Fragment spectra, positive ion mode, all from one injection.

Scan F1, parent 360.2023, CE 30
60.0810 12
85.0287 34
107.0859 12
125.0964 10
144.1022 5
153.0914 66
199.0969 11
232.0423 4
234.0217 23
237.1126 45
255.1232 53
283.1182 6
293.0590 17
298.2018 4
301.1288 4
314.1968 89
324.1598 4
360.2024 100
Main product ions: 314.1968 C16H28NO5+, 255.1232 C13H19O5+, 153.0914 C9H13O2+, 107.0859 C8H11+, 85.0287 C4H5O2+, 60.0810 C3H10N+. A weak lead: CAR 10:2;O3, C17H29NO7, [M+H]+.

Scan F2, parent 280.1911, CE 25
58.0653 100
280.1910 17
[M+H]+ of C16H25NO3; a weak lead is Axomadol, COc1cccc(C2(O)CC(O)CCC2CN(C)C)c1 or something close to it.
Possible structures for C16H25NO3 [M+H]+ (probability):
- Axomadol, COc1cccc(C2(O)CC(O)CCC2CN(C)C)c1, p=0.42
- COc1ccc(C2(O)CC(O)CCC2CN(C)C)cc1, p=0.03
- COc1ccc(C2(O)CCCCC2CN(C)C)c(O)c1, p=0.03
- something else, p=0.52

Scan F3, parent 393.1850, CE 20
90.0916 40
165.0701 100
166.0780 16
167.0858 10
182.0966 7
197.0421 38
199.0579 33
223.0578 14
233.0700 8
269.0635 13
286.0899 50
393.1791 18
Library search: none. Candidate ion formulas, none certain: C20H29N2O4S+, score 0.35. Low-mass fragments fit 90.0916 C4H12NO+.

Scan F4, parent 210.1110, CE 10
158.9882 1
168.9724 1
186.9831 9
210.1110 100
Ion formula probably C9H17NNaO3+. This ion alone may not settle the call.

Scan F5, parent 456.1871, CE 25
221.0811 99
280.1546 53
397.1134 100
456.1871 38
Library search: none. Candidate ion formulas, none certain: C21H30NO10+, score 0.90. If C21H30NO10+: fragments: 397.1134 C18H21O10+, 280.1546 C15H22NO4+, 221.0811 C12H13O4+. Mass differences fit C3H9N to 397.1134, C6H8O6 to 280.1546.

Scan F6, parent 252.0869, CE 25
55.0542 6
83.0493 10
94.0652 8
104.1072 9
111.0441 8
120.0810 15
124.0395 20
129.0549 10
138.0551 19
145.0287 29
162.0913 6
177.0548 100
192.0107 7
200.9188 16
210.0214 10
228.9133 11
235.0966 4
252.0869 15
Fragments: 177.0548 C10H9O3+, 145.0287 C9H5O2+, 138.0551 C7H8NO2+, 124.0395 C6H6NO2+. [M+H]+ of C12H13NO5; a weak lead is N-feruloylglycine, COc1cc(C=CC(=O)NCC(=O)O)ccc1O or something close to it.
Possible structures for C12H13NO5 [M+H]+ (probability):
- N-feruloylglycine, COc1cc(C=CC(=O)NCC(=O)O)ccc1O, p=0.11
- something else, p=0.89

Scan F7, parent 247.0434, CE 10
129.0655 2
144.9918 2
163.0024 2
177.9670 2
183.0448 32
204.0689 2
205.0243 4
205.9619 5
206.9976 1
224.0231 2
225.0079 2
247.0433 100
Ion C8H16NaO3S2+, likely [M+Na]+ of C8H16O3S2; structure open. This ion alone may not settle the call.

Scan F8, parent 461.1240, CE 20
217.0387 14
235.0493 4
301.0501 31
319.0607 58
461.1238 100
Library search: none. No formula scored well.

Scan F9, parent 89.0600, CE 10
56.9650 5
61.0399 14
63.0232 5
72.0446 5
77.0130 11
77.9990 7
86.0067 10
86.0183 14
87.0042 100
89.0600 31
Ion formula probably C4H9O2+. Possibly formed in the source. Some main peaks are unassigned, so the spectrum may be mixed.

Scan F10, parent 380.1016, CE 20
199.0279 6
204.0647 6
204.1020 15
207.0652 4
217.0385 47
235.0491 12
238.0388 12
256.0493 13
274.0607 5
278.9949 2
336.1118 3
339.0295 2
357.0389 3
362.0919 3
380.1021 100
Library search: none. No formula scored well.

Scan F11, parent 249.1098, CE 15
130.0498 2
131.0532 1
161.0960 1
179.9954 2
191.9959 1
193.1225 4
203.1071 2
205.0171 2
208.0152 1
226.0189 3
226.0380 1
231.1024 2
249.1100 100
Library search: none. No formula scored well. Low-mass fragments fit 130.0498 C5H8NO3+.

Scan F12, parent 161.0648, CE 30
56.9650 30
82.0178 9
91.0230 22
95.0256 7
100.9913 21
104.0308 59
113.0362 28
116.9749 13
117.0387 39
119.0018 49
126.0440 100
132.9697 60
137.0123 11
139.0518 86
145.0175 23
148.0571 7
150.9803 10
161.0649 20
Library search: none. No formula scored well.

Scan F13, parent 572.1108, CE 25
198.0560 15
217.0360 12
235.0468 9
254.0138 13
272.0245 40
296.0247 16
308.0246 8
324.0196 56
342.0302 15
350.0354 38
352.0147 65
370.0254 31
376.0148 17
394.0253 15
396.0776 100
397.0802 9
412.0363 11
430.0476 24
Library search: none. Candidate ion formulas, none certain: C20H30NO14S2+, score 0.33. Mass differences fit C6H8O6 to 396.0776.

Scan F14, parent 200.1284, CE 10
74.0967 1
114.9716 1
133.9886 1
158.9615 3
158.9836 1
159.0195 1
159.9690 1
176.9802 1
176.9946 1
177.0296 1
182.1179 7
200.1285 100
Peaks explained: 182.1179 C10H16NO2+, 74.0967 C4H12N+. Ion C10H18NO3+, likely [M+H]+ of C10H17NO3; structure open.

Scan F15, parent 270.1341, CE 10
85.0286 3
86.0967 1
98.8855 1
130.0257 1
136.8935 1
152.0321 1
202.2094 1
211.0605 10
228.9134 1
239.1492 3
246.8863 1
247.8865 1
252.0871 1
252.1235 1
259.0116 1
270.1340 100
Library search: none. Candidate ion formulas, none certain: C13H20NO5+, score 0.80. The first would be C13H19NO5 as [M+H]+. If C13H20NO5+: assigned ions: 211.0605 C10H11O5+, 85.0286 C4H5O2+. Mass differences fit H2O to 252.1235, C3H9N to 211.0605.

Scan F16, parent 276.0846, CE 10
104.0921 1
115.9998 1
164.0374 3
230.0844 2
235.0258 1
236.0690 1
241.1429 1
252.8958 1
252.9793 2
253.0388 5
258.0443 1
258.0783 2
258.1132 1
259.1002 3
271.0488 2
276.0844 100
Ion formula C12H15NNaO5+; adduct and structure open. This ion alone may not settle the call.

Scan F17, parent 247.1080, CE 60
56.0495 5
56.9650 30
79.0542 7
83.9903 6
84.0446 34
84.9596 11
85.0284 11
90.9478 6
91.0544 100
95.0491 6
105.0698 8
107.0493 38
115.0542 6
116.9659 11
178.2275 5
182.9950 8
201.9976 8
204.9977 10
Peaks explained: 107.0493 C7H7O+, 91.0544 C7H7+. Ion C13H15N2O3+, likely [M+H]+ of C13H14N2O3; structure open. Class: Carboxylic acids and derivatives.
Possible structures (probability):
- Antineoplaston A10, O=C1CCC(NC(=O)Cc2ccccc2)C(=O)N1 as [M+H]+, p=0.29
- O=C1CCC(NC(=O)C2=CCC=CC=C2)C(=O)N1 as [M+H]+, p=0.04
- Phenylacetylglutamine, NC(=O)CCC(NC(=O)Cc1ccccc1)C(=O)O as [M+H-H2O]+, p=0.04
- something else, p=0.63

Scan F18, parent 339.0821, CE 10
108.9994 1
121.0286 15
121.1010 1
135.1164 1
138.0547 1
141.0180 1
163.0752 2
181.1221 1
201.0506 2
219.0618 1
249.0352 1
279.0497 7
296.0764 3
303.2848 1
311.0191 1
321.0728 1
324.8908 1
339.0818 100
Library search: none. Candidate ion formulas, none certain: C14H15N2O8+, score 0.57. The first would be C14H14N2O8 as [M+H]+. If C14H15N2O8+: peaks explained: 296.0764 C13H14NO7+, 279.0497 C13H11O7+, 201.0506 C7H9N2O5+, 163.0752 C10H11O2+, 138.0547 C7H8NO2+, 121.0286 C7H5O2+. Mass differences fit HNCO to 296.0764.

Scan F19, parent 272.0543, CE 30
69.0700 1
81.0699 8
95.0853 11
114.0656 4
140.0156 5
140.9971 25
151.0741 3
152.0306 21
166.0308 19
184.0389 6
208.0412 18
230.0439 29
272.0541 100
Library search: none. No formula scored well. Mass differences fit C2H2O to 230.0439. Low-mass fragments fit 81.0699 C6H9+.

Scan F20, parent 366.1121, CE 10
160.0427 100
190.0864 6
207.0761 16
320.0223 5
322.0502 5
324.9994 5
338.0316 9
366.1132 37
[M+H]+ of C16H19N3O5S; a weak lead is Amoxicillin, CC1(C)SC2C(NC(=O)C(N)c3ccc(O)cc3)C(=O)N2C1C(=O)O or something close to it.
Possible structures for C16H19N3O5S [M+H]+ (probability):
- Amoxicillin, CC1(C)SC2C(NC(=O)C(N)c3ccc(O)cc3)C(=O)N2C1C(=O)O, p=0.19
- amoxicillin diketopiperazine, CC1(C)SC(C2NC(=O)C(c3ccc(O)cc3)NC2=O)NC1C(=O)O, p=0.16
- something else, p=0.65

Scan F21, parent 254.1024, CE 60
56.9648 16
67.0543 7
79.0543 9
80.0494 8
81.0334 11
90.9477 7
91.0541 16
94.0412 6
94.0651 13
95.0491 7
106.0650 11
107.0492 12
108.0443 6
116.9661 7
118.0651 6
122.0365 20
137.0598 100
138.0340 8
Fragment formulas: 137.0598 C8H9O2+, 107.0492 C7H7O+, 94.0651 C6H8N+, 91.0541 C7H7+. Ion formula probably C12H16NO5+.

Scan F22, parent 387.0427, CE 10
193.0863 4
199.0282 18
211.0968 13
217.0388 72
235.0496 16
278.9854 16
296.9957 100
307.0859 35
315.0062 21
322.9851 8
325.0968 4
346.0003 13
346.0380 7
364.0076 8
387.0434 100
Ion formula probably C16H16KN2O5S+. This ion alone may not settle the call.

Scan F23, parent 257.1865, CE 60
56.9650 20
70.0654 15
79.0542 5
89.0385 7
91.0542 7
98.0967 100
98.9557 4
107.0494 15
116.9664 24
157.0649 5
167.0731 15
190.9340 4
Fragments: 107.0494 C7H7O+, 98.0967 C6H12N+, 70.0654 C4H8N+. Ion formula probably C13H25N2O3+.

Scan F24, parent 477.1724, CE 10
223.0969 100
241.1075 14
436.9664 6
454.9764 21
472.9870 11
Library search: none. Candidate ion formulas, none certain: C19H29N2O12+, score 0.36.

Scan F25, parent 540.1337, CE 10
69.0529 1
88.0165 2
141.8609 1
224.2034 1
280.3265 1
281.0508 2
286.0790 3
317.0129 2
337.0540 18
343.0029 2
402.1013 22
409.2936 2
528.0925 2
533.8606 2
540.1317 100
Ion C21H27NNaO14+, likely [M+Na]+ of C21H27NO14; structure open. Class: Organooxygen compounds. This scan alone may not settle the call.

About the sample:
Source given for the study: Homo sapiens
Data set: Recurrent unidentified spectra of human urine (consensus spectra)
